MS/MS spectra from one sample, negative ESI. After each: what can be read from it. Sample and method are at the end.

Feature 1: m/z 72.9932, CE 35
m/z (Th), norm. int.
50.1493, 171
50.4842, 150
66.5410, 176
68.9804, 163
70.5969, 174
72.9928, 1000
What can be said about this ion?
Composition C2HO3-; not identified further. This scan alone may not settle the call. The spectrum may be mixed. Elutes at 5.6 min.

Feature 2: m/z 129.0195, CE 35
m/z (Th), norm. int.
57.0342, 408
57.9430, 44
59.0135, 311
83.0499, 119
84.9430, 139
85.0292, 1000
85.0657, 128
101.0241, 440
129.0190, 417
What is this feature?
[M-H]- of C5H6O4; best candidate, uncertain: Acetylpyruvic acid, CC(=O)CC(=O)C(=O)O. Class: Keto acids and derivatives. The spectrum may be mixed. Elutes at 5.6 min.
Candidates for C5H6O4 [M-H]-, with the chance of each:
- 0.52 Acetylpyruvic acid, CC(=O)CC(=O)C(=O)O
- 0.06 2,5-dioxopentanoic acid, O=CCCC(=O)C(=O)O
- 0.04 2-methyl-3,4-dioxobutanoic acid, CC(C(=O)O)C(=O)C=O
- 0.38 not listed
Peaks:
- m/z 57.0342 C3H5O- (C2O3 lost)
- m/z 59.0135 C2H3O2- (C3H2O2 lost)
- m/z 85.0292 C4H5O2- (CO2 lost)
- m/z 101.0241 C4H5O3- (CO lost)
- m/z 129.0190 precursor

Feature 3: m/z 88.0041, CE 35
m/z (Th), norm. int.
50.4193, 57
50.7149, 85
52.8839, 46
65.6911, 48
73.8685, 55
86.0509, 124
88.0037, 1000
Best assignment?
Composition C2H2NO3-; not identified further. This scan alone may not settle the call. Elutes at 5.6 min.

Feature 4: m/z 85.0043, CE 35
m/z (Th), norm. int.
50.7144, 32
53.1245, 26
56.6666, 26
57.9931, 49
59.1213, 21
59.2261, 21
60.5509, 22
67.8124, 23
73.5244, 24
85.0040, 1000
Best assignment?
Composition C2HN2O2-; not identified further. This scan alone may not settle the call. Elutes at 5.6 min.

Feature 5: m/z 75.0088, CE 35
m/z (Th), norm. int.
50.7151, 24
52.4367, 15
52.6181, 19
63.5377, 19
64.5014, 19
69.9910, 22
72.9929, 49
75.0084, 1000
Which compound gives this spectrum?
Composition C2H3O3-; not identified further. This scan alone may not settle the call. Elutes at 5.6 min.

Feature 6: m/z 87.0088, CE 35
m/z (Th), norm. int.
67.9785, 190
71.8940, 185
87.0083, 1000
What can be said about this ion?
Composition C3H3O3-; not identified further. This scan alone may not settle the call. Elutes at 5.6 min.

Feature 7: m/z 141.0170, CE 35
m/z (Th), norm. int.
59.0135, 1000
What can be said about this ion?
C4H6NaO4-; most likely C4H8O4 as [M+Na-2H]-. No structure assigned. This ion alone may not settle the call. Elutes at 5.6 min.
Peaks:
- m/z 59.0135 C2H3O2- (C2H3NaO2 lost)

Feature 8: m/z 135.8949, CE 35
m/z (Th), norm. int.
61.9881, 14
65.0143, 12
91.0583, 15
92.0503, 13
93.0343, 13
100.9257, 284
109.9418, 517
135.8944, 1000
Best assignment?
Likely inorganic or metal-containing ion. Elutes at 5.7 min.

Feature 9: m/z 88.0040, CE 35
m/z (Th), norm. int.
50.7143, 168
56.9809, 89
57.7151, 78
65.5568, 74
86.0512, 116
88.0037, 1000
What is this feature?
Composition C2H2NO3-; not identified further. This scan alone may not settle the call. Elutes at 5.7 min.

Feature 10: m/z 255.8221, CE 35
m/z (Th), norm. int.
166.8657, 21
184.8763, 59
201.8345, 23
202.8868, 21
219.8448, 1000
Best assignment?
Likely inorganic or metal-containing ion. Elutes at 5.7 min.

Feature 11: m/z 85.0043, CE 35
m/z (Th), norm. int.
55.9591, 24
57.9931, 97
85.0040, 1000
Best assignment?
C2HN2O2-; most likely C2H2N2O2 as [M-H]-. No structure assigned. This scan alone may not settle the call. Elutes at 5.7 min.
Candidates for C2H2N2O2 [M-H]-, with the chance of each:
- 0.05 1,2,5-oxadiazol-3-one, Oc1cnon1 (in silico)
- 0.05 1-cyano-N-hydroxyformamide, N#CC(=O)NO
- 0.03 1,2,4-oxadiazol-3-one, O=c1nco[nH]1
- 0.87 not listed
Peaks:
- m/z 57.9931 CNO2- (HCN lost)
- m/z 85.0040 precursor

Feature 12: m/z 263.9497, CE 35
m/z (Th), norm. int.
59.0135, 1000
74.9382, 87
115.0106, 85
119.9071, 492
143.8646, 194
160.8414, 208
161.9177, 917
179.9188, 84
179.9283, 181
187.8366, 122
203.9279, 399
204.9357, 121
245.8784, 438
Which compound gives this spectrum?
Likely inorganic or metal-containing ion. Elutes at 5.7 min.

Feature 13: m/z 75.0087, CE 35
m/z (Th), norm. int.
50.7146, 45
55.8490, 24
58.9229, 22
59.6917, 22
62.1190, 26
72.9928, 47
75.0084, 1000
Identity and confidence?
Ion formula probably C2H3O3-. Elutes at 5.7 min.

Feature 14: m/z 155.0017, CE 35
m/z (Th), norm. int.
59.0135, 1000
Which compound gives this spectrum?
Ion formula probably C3H7O5S-. The call may need more than this one scan. Elutes at 5.7 min.
Candidates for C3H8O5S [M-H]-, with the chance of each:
- 0.45 LLQ, O=S(=O)(O)CC(O)CO
- 0.03 2,2-dihydroxypropane-1-sulfonic acid, CC(O)(O)CS(=O)(=O)O
- 0.52 not listed
Peaks:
- m/z 59.0135 C2H3O2- (CH4O3S lost)

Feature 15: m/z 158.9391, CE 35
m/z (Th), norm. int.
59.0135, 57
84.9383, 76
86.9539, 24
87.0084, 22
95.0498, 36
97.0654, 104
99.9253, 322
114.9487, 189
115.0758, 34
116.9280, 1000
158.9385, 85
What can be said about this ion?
Likely inorganic or metal-containing ion. Elutes at 5.7 min.

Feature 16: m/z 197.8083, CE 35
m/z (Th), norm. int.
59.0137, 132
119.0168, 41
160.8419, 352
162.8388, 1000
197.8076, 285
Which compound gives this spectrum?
Likely inorganic or metal-containing ion. Elutes at 5.7 min.

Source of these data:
Organism: Homo sapiens
Instrument: Thermo Orbitrap Fusion Lumos Tribrid
Run details: method: HILIC negative mode; clinical group: leukemia; material: pre-infusion CD19 CAR-T cells; sample source: CAR-T cells; outcome: Short term responders
Data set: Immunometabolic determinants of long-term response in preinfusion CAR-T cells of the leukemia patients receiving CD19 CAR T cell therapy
